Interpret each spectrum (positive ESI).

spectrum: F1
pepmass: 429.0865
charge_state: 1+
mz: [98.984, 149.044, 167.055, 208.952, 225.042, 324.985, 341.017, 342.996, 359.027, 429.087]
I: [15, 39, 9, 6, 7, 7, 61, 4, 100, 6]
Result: Likely siloxane background ion. Retention 2009 s.

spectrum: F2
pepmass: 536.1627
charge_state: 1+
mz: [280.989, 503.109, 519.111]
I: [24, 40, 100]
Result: Likely siloxane background ion. A better scan would help confirm this. Retention 2012 s.

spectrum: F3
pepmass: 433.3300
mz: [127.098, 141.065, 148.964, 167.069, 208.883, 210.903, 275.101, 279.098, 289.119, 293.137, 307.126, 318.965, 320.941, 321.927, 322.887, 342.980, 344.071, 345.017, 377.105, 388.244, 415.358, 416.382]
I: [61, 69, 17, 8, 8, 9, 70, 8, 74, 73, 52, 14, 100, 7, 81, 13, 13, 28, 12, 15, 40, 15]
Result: Ion formula probably C27H45O4+. A better scan would help confirm this. Much of the strong signal is not assigned to this ion. Retention 2015 s.

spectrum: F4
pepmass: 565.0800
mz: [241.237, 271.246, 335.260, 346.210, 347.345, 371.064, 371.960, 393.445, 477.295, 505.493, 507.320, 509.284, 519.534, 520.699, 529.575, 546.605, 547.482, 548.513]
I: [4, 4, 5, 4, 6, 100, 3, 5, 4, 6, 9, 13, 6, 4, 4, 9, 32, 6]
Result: Tentatively dTDP-D-glucose, Cc1cn(C2CC(O)C(COP(=O)(O)OP(=O)(O)OC3OC(CO)C(O)C(O)C3O)O2)c(=O)[nH]c1=O or a related isomer (C16H26N2O16P2, [M+H]+). Retention 2016 s.
Ranked candidates for C16H26N2O16P2 [M+H]+: dTDP-D-glucose, Cc1cn(C2CC(O)C(COP(=O)(O)OP(=O)(O)OC3OC(CO)C(O)C(O)C3O)O2)c(=O)[nH]c1=O 58%; TDP-rhamnose, Cc1cn(C2OC(COP(=O)(O)OP(=O)(O)OC3OC(C)C(O)C(O)C3O)C(O)C2O)c(=O)[nH]c1=O 3%; something else 39%

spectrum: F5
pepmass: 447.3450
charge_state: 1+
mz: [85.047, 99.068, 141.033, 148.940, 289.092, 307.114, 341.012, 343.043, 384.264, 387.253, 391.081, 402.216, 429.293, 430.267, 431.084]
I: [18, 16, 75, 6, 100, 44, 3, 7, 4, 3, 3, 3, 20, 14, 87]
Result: Ion formula probably C28H47O4+. A better scan would help confirm this. Much of the strong signal is not assigned to this ion. Retention 2020 s.

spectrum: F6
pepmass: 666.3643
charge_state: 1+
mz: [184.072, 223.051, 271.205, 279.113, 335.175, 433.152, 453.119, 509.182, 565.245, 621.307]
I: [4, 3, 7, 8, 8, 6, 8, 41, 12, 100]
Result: Mass differences fit C2H7N to 621.307. Candidate ion formulas, none certain: C29H57NNaO14+ 0.12. Retention 2022 s.

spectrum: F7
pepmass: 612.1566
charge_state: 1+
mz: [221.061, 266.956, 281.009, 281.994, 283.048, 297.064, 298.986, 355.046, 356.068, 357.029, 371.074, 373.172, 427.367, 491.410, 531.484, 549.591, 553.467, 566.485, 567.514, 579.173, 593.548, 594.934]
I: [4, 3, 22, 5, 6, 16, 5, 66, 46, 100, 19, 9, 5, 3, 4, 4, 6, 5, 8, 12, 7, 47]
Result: Likely siloxane background ion. A better scan would help confirm this. Retention 2025 s.

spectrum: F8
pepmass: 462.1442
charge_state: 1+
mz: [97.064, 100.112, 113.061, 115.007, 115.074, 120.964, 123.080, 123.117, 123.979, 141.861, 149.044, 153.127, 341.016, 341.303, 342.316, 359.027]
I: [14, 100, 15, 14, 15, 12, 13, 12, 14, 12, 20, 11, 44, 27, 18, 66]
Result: Likely siloxane background ion. Retention 2039 s.

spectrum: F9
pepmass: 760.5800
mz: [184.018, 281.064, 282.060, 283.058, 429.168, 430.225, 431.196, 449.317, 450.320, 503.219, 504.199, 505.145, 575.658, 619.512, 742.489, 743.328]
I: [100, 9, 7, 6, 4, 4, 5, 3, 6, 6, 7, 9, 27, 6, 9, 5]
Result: Ion formula probably C42H83NO8P+. A better scan would help confirm this. Retention 2042 s.

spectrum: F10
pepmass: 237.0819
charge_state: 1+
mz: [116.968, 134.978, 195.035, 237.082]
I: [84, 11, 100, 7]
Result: Reads as calcium adduct ion (CaC8H21O3S+). Retention 2045 s.

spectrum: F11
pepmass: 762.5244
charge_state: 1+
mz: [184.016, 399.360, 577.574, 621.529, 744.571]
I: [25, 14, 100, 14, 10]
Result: Composition C40H77NO10P+; not identified further. A better scan would help confirm this. Retention 2054 s.

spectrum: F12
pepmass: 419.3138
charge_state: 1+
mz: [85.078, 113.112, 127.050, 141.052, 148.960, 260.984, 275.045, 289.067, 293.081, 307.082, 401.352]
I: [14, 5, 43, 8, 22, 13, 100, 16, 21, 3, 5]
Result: Composition C26H43O4+; not identified further. A better scan would help confirm this. Much of the strong signal is not assigned to this ion. Retention 2063 s.

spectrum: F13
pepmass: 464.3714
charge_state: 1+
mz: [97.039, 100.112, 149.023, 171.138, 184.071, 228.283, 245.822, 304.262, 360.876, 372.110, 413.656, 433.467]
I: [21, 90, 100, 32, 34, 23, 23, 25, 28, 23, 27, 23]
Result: Fragments with one fitting formula: 171.138 C10H19O2+, 100.112 C6H14N+, 97.039 C4H5N2O+. Retention 2064 s.

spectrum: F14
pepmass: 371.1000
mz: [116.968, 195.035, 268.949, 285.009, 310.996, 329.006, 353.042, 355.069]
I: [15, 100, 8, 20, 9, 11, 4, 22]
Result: Likely siloxane background ion. A better scan would help confirm this. Retention 2065 s.

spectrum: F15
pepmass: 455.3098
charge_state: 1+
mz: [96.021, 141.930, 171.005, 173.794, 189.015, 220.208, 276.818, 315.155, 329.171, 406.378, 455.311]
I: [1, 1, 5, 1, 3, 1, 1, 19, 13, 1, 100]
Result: Tentatively CC(C)CCCCCCCOC(=O)c1ccccc1C(=O)OCCCCCCC(C)C or a related isomer (C27H44O4, [M+Na]+). Class: Benzene and substituted derivatives. Retention 2075 s.
Ranked candidates for C27H44O4 [M+Na]+: 2-O-decyl 1-O-nonyl benzene-1,2-dicarboxylate, CCCCCCCCCCOC(=O)c1ccccc1C(=O)OCCCCCCCCC 30%; CC(C)CCCCCCCOC(=O)c1ccccc1C(=O)OCCCCCCC(C)C 12%; 1-O-decyl 2-O-(7-methyloctyl) benzene-1,2-dicarboxylate, CCCCCCCCCCOC(=O)c1ccccc1C(=O)OCCCCCCC(C)C 4%; 2-O-(8-methylnonyl) 1-O-nonyl benzene-1,2-dicarboxylate, CCCCCCCCCOC(=O)c1ccccc1C(=O)OCCCCCCCC(C)C 3%; something else 51%
Peak formulas, by exact mass: 189.015: C8H6NaO4+; 315.155: C17H24NaO4+; 329.171: C18H26NaO4+; 455.311: precursor

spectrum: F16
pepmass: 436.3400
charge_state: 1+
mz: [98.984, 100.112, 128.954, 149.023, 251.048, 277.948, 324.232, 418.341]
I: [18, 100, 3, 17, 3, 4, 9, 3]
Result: Fragments with one fitting formula: 100.112 C6H14N+. Candidate ion formulas, none certain: C26H46NO4+ 0.25. Retention 2076 s.

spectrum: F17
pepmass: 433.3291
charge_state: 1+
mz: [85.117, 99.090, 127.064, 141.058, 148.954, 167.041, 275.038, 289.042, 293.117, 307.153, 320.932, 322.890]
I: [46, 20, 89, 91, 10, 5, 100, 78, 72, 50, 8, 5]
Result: Ion formula probably C27H45O4+. This ion alone may not settle the call. Much of the strong signal is not assigned to this ion. Retention 2079 s.

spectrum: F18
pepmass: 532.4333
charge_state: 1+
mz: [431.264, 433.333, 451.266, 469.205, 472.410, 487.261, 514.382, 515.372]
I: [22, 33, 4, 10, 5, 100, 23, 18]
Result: Ion formula probably C33H58NO4+. A better scan would help confirm this. Much of the strong signal is not assigned to this ion. Retention 2080 s.

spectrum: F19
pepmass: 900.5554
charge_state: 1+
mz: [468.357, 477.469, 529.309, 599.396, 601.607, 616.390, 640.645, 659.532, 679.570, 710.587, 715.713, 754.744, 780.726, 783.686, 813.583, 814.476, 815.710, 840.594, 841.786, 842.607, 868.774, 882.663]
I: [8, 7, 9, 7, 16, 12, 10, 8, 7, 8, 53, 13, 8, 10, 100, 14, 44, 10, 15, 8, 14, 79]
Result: Ion formula probably C47H83NO13P+. This ion alone may not settle the call. Much of the strong signal is not assigned to this ion. Retention 2093 s.

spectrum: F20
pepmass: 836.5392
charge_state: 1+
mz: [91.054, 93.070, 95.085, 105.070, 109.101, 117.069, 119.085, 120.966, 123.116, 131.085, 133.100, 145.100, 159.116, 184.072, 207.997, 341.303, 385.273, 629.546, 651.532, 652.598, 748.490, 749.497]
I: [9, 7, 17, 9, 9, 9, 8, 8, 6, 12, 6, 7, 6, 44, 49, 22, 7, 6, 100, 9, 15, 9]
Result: A weak lead: PS 40:6, C46H78NO10P, [M+H]+. Retention 2098 s.
Peak formulas, by exact mass: 91.054: C7H7+; 93.070: C7H9+; 95.085: C7H11+; 105.070: C8H9+; 109.101: C8H13+; 117.069: C9H9+; 119.085: C9H11+; 123.116: C9H15+; 131.085: C10H11+; 133.100: C10H13+; 145.100: C11H13+; 159.116: C12H15+; 184.072: C5H15NO4P+; 341.303: C21H41O3+; 385.273: C25H37O3+; 629.546: C41H73O4+; 652.598: C44H78NO2+; 748.490: C42H71NO8P+ (C4H8O2 lost)

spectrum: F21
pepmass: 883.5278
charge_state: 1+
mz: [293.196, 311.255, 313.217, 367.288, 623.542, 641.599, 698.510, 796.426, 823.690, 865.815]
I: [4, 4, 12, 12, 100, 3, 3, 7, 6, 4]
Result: Composition C47H80O13P+; not identified further. A better scan would help confirm this. Retention 2104 s.

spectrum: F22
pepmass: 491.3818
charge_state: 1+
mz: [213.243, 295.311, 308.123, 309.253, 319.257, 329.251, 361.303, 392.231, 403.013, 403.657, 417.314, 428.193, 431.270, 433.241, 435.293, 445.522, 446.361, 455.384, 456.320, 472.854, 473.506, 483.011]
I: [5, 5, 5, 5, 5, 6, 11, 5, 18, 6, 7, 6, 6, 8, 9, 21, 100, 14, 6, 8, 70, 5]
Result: Ion formula probably C29H51N2O4+. Retention 2113 s.

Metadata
Organism: Mus musculus
Mass spectrometer: LTQ Orbitrap Velos
Preparation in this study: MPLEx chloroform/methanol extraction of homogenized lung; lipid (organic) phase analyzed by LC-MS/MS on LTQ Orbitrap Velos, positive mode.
Time: 4 days
Method: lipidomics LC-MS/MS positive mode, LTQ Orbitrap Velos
Material: lung
Title: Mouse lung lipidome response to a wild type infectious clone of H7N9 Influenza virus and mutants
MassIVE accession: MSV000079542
